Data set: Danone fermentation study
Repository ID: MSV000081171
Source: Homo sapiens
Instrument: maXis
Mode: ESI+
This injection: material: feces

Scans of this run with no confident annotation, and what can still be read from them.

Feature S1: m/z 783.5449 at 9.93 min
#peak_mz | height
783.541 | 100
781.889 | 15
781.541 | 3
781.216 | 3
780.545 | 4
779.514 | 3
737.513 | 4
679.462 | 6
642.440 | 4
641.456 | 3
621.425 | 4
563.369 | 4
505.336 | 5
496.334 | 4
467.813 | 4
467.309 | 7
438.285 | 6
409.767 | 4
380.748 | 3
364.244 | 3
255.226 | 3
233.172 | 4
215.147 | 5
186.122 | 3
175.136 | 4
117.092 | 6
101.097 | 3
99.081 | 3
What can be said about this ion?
Fragments with one fitting formula: 101.097 C6H13O+, 99.081 C6H11O+. No confident formula. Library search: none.

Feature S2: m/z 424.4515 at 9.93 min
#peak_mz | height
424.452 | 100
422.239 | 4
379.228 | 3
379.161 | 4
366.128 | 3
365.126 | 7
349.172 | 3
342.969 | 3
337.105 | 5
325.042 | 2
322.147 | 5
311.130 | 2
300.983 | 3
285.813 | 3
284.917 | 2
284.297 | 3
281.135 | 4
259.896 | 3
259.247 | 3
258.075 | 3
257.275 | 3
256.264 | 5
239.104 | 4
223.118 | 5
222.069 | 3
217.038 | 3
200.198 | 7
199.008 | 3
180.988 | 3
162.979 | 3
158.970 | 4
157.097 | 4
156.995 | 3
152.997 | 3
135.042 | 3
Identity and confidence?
Ion formula probably C28H58NO+. A better scan would help confirm this.

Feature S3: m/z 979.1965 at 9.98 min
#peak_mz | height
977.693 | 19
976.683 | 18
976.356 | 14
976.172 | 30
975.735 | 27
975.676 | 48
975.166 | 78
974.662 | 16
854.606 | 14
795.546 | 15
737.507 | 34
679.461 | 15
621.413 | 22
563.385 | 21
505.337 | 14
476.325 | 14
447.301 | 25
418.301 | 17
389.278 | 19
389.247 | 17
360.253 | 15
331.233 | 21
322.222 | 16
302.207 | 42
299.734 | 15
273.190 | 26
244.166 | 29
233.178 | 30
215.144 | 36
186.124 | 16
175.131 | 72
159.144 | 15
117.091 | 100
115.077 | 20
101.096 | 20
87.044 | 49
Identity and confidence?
Fragments with one fitting formula: 117.091 C6H13O2+, 101.096 C6H13O+, 87.044 C4H7O2+. No confident formula. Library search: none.

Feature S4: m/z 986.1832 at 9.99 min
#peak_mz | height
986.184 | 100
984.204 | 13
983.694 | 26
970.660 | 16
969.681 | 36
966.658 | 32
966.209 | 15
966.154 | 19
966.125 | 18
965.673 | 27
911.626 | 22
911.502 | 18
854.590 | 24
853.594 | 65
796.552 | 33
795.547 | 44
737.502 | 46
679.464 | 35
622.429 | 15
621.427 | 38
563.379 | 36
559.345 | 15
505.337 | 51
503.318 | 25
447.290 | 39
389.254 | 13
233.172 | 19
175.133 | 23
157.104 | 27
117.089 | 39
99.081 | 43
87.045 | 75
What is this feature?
Fragments with one fitting formula: 99.081 C6H11O+, 87.045 C4H7O2+. No confident formula. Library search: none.

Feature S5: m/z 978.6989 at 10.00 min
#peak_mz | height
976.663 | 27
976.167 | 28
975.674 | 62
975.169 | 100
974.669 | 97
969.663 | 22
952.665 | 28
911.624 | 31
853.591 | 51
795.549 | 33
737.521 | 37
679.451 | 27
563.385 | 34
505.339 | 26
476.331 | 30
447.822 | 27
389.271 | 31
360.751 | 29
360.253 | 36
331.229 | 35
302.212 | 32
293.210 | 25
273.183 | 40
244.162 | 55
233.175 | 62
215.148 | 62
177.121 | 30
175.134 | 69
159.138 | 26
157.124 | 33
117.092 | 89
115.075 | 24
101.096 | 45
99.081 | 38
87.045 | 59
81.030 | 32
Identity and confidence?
Fragments with one fitting formula: 159.138 C9H19O2+, 101.096 C6H13O+, 99.081 C6H11O+, 87.045 C4H7O2+. No confident formula. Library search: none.

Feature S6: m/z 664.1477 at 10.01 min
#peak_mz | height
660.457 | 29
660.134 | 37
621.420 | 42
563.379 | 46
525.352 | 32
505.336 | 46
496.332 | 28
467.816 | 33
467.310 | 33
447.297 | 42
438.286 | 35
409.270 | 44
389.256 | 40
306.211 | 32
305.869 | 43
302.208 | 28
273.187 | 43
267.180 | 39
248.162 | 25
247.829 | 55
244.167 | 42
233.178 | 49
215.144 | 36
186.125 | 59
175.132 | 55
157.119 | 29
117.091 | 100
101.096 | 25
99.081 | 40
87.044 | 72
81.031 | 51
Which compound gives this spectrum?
Fragments with one fitting formula: 117.091 C6H13O2+, 101.096 C6H13O+, 99.081 C6H11O+, 87.044 C4H7O2+. No confident formula. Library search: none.

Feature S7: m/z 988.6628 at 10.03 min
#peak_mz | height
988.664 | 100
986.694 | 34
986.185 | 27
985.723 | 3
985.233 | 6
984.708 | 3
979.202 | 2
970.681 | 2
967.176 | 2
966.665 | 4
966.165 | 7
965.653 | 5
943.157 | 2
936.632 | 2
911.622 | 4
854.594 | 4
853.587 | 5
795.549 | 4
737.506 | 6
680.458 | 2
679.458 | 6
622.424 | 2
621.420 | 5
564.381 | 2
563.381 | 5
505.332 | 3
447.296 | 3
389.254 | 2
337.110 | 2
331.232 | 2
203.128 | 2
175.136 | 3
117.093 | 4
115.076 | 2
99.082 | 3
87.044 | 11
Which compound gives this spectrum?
Fragments with one fitting formula: 115.076 C6H11O2+, 87.044 C4H7O2+. No confident formula. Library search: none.

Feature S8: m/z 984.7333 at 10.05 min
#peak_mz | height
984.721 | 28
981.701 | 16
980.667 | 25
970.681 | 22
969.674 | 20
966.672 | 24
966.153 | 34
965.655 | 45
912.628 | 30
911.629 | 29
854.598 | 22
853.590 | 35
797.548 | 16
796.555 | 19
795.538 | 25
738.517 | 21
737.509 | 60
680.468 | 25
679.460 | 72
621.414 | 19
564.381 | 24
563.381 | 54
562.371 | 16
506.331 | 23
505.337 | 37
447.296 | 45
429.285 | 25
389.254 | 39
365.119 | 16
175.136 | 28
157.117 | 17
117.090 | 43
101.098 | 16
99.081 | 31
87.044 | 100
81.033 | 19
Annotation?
Fragments with one fitting formula: 99.081 C6H11O+, 87.044 C4H7O2+. No confident formula. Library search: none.

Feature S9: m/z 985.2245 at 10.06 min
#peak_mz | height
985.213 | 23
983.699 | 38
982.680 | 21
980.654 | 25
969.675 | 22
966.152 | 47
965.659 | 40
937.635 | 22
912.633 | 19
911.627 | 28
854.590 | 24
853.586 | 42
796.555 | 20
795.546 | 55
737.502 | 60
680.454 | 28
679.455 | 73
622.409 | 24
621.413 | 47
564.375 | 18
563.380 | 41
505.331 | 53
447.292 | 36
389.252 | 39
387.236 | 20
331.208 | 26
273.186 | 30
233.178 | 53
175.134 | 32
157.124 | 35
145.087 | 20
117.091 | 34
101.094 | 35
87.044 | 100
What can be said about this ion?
Fragments with one fitting formula: 117.091 C6H13O2+, 87.044 C4H7O2+. No confident formula. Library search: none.

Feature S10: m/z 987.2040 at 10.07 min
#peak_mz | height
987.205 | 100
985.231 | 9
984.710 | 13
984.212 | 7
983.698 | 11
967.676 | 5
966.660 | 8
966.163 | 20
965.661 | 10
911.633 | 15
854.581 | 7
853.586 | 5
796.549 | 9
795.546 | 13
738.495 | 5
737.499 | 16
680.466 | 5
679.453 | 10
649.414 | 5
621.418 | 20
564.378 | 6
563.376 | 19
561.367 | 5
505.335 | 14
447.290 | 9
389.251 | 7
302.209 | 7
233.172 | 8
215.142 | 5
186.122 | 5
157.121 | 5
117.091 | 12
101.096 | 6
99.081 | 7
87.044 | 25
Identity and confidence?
Fragments with one fitting formula: 101.096 C6H13O+, 99.081 C6H11O+, 87.044 C4H7O2+. No confident formula. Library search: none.

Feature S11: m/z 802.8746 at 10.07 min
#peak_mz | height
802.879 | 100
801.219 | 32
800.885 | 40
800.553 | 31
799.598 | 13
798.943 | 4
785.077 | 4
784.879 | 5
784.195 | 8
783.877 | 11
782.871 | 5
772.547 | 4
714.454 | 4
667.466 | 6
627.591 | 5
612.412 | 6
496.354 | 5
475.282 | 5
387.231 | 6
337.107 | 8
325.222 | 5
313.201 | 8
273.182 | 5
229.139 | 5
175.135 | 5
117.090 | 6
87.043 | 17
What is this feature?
Mass differences fit HF to 782.871. Fragments with one fitting formula: 87.043 C4H7O2+. No confident formula. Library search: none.

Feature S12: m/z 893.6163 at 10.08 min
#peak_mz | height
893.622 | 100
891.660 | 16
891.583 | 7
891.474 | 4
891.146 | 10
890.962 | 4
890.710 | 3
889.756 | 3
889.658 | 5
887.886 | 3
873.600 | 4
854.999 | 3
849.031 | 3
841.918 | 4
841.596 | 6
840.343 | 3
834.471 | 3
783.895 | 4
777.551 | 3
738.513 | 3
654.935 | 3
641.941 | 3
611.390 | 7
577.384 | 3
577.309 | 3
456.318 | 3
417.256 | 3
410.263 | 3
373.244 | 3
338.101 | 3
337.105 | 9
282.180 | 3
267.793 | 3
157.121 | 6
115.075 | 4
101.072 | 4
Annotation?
Fragments with one fitting formula: 115.075 C6H11O2+, 101.072 C4H9N2O+. No confident formula. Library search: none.

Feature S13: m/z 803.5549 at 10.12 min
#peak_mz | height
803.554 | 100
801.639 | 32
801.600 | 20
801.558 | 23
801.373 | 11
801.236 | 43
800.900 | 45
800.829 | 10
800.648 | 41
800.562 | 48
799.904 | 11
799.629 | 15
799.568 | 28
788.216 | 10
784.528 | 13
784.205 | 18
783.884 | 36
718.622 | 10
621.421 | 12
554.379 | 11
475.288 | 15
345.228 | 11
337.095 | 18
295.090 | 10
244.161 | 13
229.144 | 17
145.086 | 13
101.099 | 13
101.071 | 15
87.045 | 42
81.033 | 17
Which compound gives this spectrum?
Fragments with one fitting formula: 145.086 C7H13O3+, 101.071 C4H9N2O+. No confident formula. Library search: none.

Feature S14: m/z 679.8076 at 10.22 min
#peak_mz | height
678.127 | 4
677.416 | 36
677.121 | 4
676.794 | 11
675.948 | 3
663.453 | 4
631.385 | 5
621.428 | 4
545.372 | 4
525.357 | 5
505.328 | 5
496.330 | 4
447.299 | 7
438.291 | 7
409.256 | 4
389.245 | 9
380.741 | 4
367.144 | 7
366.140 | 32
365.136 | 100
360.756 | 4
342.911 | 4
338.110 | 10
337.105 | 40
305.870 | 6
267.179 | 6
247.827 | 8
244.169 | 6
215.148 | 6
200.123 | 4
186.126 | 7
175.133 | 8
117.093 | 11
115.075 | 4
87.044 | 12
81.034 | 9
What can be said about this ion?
Fragments with one fitting formula: 87.044 C4H7O2+, 81.034 C5H5O+. No confident formula. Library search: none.

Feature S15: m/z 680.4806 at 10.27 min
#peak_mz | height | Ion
678.423 | 7 | 
677.488 | 4 | 
677.407 | 10 | 
665.461 | 10 | 
664.458 | 40 | 
663.455 | 100 | C42H64O4P+ (loss of NH3)
621.426 | 5 | 
608.395 | 11 | 
607.392 | 36 | C38H56O4P+ (loss of C4H11N)
553.337 | 4 | 
552.336 | 16 | C34H49O4P+•
551.329 | 42 | C34H48O4P+
505.329 | 6 | 
496.270 | 18 | 
495.266 | 48 | C30H40O4P+
467.303 | 3 | 
447.300 | 11 | C27H44O3P+
440.208 | 10 | 
439.202 | 45 | C26H32O4P+
438.289 | 4 | 
384.144 | 4 | 
383.141 | 28 | C22H24O4P+
365.137 | 15 | 
337.106 | 6 | 
327.077 | 19 | C18H16O4P+
307.108 | 6 | C16H20O4P+
305.875 | 3 | 
267.179 | 6 | 
251.047 | 6 | C12H12O4P+
247.830 | 4 | 
233.176 | 5 | 
186.123 | 7 | 
175.135 | 5 | 
117.091 | 6 | 
101.097 | 3 | 
81.031 | 4 | 
What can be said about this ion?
[M+NH4]+ of C42H63O4P, probably Tris(2,4-di-tert-butylphenyl)phosphate, CC(C)(C)c1ccc(OP(=O)(Oc2ccc(C(C)(C)C)cc2C(C)(C)C)Oc2ccc(C(C)(C)C)cc2C(C)(C)C)c(C(C)(C)C)c1. Class: Organic phosphoric acids and derivatives. (p = 0.76).
Ranked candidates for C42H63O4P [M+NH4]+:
Tris(2,4-di-tert-butylphenyl)phosphate, CC(C)(C)c1ccc(OP(=O)(Oc2ccc(C(C)(C)C)cc2C(C)(C)C)Oc2ccc(C(C)(C)C)cc2C(C)(C)C)c(C(C)(C)C)c1, p=0.76
something else, p=0.24

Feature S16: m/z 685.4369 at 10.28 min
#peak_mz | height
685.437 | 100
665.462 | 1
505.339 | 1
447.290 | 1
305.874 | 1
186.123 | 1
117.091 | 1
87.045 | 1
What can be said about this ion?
Ion formula probably C42H63NaO4P+. This ion alone may not settle the call.
